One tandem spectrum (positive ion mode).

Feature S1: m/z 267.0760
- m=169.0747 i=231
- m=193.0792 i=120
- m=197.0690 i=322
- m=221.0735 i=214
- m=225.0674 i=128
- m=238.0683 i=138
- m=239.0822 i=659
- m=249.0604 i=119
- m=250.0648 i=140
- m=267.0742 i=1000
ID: Likely formula C15H10N2O3 ([M+H]+, ion C15H11N2O3+). (p = 0.78). Retention 3.6 min.
Annotated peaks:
- 169.0747: C11H9N2+
- 197.0690: C12H9N2O+
- 225.0674: C13H9N2O2+
- 239.0822: C14H11N2O2+
- 267.0742: C15H11N2O3+ precursor

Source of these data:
Source given for the study: animalia
MS platform: maXis
Preparation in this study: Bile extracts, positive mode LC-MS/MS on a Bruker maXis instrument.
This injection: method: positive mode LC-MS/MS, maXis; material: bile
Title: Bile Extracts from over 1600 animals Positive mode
